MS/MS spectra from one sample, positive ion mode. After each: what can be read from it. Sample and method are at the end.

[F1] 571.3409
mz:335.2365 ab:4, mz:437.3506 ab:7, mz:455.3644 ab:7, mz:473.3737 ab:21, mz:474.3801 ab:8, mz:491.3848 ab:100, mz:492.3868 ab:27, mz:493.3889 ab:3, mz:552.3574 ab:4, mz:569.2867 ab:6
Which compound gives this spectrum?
Tentative composition C29H51N2O7S+. Confidence 0.51. Elutes at 3.7 min.
Annotated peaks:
335.2365 = C16H35N2O3S+
455.3644 = C26H51N2O2S+
473.3737 = C29H49N2O3+
491.3848 = C29H51N2O4+

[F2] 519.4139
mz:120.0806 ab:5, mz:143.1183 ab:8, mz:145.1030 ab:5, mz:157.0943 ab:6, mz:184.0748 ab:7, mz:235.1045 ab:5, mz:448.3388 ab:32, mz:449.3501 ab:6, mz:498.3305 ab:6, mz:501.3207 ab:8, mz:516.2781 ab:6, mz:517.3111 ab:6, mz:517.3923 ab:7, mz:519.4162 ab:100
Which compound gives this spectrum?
By mass alone: 120.0806 C8H10N+. Commonly read as 120.0806 (phenylalanine immonium), though other structures fit. No confident formula. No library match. Elutes at 3.8 min.

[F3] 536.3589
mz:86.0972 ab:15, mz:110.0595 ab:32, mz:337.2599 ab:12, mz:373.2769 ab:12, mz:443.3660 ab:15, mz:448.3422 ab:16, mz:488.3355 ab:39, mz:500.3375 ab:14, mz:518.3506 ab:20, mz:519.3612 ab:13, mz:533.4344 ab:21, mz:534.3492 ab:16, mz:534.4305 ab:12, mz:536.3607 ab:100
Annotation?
Losses from the precursor: H2O to 518.3506, 2 H2O to 500.3375. By mass alone: 86.0972 C5H12N+. Commonly read as 86.0972 (leucine or isoleucine immonium), though other structures fit. No confident formula. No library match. Elutes at 3.8 min.

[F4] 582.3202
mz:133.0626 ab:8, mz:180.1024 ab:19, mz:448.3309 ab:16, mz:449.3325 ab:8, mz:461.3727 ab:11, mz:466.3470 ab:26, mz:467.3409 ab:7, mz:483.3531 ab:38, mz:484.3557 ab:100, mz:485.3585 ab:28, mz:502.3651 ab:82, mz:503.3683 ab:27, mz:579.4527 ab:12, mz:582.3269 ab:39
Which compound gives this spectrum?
C29H48N3O7S+; most likely C29H47N3O7S as [M+H]+. No structure assigned. Likely class: Steroids and steroid derivatives. Confidence 0.74. Elutes at 3.8 min.
Annotated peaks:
180.1024 = C10H14NO2+
466.3470 = C26H48N3O2S+
467.3409 = C27H47O6+
484.3557 = C29H46N3O3+
502.3651 = C29H48N3O4+
582.3269 = C29H48N3O7S+ (precursor)

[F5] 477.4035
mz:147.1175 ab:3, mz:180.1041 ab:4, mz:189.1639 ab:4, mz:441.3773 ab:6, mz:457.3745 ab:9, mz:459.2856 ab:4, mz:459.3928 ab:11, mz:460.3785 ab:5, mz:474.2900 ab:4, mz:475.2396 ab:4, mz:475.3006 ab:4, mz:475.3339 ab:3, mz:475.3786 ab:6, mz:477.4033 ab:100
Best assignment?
Losses from the precursor: NH3 to 460.3785, H2O to 459.3928. By mass alone: 147.1175 C11H15+. No confident formula. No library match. Elutes at 4.0 min.

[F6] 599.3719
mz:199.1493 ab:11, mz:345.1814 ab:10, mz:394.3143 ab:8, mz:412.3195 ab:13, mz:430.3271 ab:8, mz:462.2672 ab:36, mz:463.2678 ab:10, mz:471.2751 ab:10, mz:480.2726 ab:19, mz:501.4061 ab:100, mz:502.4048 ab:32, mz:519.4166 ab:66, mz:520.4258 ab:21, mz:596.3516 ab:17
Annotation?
Losses from the precursor: SO3 to 519.4166. No confident formula. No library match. Elutes at 4.0 min.

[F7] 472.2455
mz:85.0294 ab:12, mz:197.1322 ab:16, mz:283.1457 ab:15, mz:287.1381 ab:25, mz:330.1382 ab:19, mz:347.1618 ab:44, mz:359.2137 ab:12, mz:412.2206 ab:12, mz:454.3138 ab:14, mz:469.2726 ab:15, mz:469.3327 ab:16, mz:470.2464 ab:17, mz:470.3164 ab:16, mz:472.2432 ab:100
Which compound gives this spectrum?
By mass alone: 85.0294 C4H5O2+. No confident formula. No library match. Elutes at 4.0 min.

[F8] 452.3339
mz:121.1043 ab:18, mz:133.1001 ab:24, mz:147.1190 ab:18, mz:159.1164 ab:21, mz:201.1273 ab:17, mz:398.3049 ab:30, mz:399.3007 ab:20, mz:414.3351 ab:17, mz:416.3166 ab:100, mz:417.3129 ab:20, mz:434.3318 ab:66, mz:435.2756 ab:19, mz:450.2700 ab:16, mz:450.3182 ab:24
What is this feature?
Losses from the precursor: 3 H2O to 398.3049. No confident formula. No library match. Elutes at 4.1 min.

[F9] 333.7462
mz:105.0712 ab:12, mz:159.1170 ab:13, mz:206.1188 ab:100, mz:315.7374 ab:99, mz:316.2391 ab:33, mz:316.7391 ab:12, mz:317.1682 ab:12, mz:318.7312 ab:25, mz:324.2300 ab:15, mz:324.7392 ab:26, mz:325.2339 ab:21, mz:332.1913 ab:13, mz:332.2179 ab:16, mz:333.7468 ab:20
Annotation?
Losses from the precursor: H2O to 315.7374. By mass alone: 105.0712 C8H9+. No confident formula. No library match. Elutes at 4.1 min.

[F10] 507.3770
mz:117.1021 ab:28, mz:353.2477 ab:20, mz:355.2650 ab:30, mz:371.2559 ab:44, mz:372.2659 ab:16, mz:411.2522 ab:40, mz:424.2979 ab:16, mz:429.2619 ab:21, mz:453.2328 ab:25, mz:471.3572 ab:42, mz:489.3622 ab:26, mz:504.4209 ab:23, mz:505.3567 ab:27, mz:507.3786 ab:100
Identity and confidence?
Losses from the precursor: 2 H2O to 471.3572. By mass alone: 117.1021 C5H13N2O+. No confident formula. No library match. Elutes at 4.2 min.

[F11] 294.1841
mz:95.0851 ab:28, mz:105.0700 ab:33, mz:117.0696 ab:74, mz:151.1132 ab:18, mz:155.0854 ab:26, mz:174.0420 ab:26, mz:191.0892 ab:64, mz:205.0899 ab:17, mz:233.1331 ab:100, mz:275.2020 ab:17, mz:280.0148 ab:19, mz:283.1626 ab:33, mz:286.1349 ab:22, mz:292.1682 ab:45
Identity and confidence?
By mass alone: 155.0854 C12H11+, 151.1132 C10H15O+, 117.0696 C9H9+, 105.0700 C8H9+. No confident formula. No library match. Elutes at 4.5 min.

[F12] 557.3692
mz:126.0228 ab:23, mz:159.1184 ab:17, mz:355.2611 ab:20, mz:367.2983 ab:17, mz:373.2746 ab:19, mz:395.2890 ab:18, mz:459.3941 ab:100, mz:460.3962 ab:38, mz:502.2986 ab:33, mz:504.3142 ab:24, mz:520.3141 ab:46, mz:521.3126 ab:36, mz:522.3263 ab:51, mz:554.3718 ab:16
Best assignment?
Losses from the precursor: H3PO4 to 459.3941. No confident formula. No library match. Elutes at 4.5 min.

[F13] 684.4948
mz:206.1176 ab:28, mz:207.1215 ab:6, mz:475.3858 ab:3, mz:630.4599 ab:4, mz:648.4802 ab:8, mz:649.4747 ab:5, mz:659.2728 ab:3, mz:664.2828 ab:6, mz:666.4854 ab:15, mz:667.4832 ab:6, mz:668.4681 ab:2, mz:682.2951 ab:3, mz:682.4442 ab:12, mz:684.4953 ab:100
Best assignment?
Tentative composition C40H66N3O6+. Confidence 0.60. Elutes at 4.5 min.
Annotated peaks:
206.1176 = C12H16NO2+
666.4854 = C40H64N3O5+
668.4681 = C39H62N3O6+
684.4953 = C40H66N3O6+ (precursor)

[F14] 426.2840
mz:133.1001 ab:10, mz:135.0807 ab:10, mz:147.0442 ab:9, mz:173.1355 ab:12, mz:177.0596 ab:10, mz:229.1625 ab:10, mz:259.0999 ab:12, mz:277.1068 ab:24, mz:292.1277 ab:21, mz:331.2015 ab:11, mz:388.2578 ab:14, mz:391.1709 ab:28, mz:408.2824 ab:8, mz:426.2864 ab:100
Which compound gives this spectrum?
No confident formula. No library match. Elutes at 4.6 min.

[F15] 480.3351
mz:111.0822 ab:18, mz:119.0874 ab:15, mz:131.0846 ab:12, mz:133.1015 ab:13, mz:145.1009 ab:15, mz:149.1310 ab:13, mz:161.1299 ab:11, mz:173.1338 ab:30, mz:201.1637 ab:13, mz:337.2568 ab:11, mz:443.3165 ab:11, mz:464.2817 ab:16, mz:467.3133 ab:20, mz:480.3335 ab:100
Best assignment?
By mass alone: 173.1338 C13H17+, 133.1015 C10H13+. No confident formula. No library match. Elutes at 4.7 min.

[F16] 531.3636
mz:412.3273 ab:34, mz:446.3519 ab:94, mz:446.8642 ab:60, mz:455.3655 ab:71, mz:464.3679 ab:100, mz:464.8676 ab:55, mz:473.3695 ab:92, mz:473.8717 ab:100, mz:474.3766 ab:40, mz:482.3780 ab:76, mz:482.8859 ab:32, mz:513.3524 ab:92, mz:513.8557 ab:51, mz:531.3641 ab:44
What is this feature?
Losses from the precursor: H2O to 513.3524. No confident formula. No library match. Elutes at 4.8 min.

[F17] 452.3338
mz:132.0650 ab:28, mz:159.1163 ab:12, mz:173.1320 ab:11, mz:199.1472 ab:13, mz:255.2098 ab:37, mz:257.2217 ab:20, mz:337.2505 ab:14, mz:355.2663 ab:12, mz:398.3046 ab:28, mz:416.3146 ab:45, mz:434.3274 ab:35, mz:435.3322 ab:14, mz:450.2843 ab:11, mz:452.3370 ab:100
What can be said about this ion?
C26H46NO5+; most likely C26H45NO5 as [M+H]+. No structure assigned. Likely class: Steroids and steroid derivatives. Confidence 0.82. Elutes at 4.8 min.
Annotated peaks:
132.0650 = C5H10NO3+
159.1163 = C12H15+
173.1320 = C13H17+
199.1472 = C15H19+
355.2663 = C24H35O2+
398.3046 = C26H40NO2+
416.3146 = C26H42NO3+
434.3274 = C26H44NO4+
452.3370 = C26H46NO5+ (precursor)

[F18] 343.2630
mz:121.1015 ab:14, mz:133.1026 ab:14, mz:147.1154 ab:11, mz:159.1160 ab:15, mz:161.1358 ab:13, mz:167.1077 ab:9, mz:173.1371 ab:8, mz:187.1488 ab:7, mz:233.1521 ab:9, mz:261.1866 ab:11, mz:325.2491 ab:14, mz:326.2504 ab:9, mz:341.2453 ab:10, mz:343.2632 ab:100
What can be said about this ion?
Tentative composition C23H35O2+. Elutes at 4.8 min.

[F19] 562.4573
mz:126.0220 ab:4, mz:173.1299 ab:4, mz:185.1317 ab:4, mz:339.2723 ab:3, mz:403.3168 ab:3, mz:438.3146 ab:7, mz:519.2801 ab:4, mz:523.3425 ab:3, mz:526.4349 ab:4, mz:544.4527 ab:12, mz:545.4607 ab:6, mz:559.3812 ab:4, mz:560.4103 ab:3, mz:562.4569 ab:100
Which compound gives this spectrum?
Losses from the precursor: 2 H2O to 526.4349. No confident formula. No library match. Elutes at 4.8 min.

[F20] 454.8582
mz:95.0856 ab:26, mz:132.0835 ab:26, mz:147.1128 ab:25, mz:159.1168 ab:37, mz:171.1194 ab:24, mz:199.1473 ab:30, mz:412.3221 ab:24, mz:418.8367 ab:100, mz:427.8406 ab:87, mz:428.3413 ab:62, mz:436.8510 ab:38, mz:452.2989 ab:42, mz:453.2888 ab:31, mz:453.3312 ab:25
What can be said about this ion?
Losses from the precursor: 2 H2O to 418.8367. By mass alone: 159.1168 C12H15+, 95.0856 C7H11+. No confident formula. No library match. Elutes at 5.0 min.

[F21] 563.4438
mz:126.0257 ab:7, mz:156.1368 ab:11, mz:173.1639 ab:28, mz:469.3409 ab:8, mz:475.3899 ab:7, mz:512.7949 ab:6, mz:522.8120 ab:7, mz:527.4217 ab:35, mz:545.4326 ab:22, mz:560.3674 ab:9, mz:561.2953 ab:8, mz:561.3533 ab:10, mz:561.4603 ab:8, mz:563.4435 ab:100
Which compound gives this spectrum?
Losses from the precursor: H2O to 545.4326, 2 H2O to 527.4217. No confident formula. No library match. Elutes at 5.1 min.

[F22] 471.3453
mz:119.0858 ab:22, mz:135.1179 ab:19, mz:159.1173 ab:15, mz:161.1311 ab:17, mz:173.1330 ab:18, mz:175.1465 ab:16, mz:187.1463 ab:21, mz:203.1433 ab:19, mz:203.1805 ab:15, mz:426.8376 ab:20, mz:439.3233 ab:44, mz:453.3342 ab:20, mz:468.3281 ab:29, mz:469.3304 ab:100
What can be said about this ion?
Tentative composition C30H47O4+. Elutes at 5.1 min.

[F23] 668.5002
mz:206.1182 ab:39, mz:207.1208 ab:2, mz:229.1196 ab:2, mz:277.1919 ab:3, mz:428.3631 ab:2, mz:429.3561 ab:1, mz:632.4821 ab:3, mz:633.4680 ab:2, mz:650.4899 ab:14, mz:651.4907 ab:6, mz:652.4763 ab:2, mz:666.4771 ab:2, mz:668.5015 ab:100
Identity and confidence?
Tentative composition C40H66N3O5+. Confidence 0.59. Elutes at 5.2 min.
Annotated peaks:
206.1182 = C12H16NO2+
229.1196 = C10H17N2O4+
277.1919 = C16H25N2O2+
428.3631 = C27H46N3O+
632.4821 = C40H62N3O3+
633.4680 = C40H61N2O4+
650.4899 = C40H64N3O4+
668.5015 = C40H66N3O5+ (precursor)

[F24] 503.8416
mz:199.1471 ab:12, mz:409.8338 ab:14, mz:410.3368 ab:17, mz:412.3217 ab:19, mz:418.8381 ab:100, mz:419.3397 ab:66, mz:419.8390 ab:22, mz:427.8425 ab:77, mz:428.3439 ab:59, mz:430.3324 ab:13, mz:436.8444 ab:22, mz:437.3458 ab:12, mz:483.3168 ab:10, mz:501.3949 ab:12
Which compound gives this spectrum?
No confident formula. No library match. Elutes at 5.2 min.

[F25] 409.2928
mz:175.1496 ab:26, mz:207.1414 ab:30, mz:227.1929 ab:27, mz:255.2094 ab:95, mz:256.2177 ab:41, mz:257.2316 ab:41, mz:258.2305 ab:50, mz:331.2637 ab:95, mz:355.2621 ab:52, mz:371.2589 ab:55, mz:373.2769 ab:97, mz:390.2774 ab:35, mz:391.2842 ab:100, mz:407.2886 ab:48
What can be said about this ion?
Composition C24H41O5+; not identified further. This scan alone may not settle the call. Elutes at 5.3 min.

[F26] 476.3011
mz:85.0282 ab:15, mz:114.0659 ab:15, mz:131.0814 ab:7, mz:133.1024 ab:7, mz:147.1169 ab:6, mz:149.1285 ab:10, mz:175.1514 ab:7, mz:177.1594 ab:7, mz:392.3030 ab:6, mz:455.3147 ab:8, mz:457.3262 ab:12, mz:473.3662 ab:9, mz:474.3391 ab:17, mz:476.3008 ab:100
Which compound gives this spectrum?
Tentative composition C25H43NNaO6+. Another ion of the same compound would help confirm this. Elutes at 5.3 min.

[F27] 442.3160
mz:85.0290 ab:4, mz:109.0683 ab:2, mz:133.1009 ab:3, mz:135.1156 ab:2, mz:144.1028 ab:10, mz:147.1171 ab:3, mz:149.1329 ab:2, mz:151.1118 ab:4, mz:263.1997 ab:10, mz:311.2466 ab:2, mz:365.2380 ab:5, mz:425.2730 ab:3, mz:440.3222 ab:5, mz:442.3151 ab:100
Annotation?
Tentative composition C24H44NO6+. Confidence 0.60. Elutes at 5.3 min.
Annotated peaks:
85.0290 = C4H5O2+
133.1009 = C10H13+
144.1028 = C7H14NO2+
147.1171 = C11H15+
149.1329 = C11H17+
151.1118 = C10H15O+
263.1997 = C17H27O2+
442.3151 = C24H44NO6+ (precursor)

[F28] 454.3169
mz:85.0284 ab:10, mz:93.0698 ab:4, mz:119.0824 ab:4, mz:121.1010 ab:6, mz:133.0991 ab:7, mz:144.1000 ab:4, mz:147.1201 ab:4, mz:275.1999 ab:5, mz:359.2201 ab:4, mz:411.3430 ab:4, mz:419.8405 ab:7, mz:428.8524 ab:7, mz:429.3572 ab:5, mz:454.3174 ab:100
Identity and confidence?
Tentative composition C25H44NO6+. Elutes at 5.3 min.

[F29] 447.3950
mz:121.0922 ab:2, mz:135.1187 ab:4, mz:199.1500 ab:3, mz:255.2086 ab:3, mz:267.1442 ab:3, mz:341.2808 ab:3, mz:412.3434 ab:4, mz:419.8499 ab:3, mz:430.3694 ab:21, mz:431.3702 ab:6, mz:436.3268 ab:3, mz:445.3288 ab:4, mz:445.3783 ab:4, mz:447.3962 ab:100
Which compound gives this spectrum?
Tentative composition C28H51N2O2+. Elutes at 5.5 min.

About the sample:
Source: Mus musculus
Acquired on: maXis
Material: cecum
Treatment: poly I:C, Streptococcus
Data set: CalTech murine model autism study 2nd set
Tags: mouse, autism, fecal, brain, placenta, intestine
